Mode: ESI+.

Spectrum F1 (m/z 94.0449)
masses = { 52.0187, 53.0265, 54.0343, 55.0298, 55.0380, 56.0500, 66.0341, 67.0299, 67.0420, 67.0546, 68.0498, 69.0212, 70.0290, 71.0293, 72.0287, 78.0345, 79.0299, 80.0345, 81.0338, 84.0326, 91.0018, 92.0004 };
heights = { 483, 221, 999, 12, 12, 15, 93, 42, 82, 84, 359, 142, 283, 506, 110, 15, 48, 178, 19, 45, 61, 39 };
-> Unassigned. Retention time: 166 s.

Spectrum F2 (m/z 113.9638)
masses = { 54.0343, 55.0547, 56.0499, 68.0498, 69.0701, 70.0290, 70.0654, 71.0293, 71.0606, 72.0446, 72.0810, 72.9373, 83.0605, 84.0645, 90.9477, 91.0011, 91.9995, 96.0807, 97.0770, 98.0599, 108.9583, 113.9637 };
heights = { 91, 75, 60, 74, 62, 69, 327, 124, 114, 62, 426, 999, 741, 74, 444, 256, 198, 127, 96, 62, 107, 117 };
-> Probably not a sample metabolite as such: iron adduct ion, FeC2H4NO+. Estimated probability 0.95. Retention time: 166 s.

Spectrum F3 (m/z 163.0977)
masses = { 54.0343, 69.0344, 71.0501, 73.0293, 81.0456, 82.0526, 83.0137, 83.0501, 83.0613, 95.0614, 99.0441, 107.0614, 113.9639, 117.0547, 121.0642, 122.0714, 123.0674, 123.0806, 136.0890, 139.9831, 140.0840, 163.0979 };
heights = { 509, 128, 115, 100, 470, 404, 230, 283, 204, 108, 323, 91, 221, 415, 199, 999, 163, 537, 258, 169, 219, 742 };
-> Composition C8H11N4+; not identified further. This scan alone may not settle the call. Estimated probability 0.96. Retention time: 168 s.

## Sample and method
MS platform: Q-Exactive
Run type: blank
Method: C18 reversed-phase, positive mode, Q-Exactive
Dataset: Mouse Blood Metabolites
Keywords: Mouse, Blood
Repository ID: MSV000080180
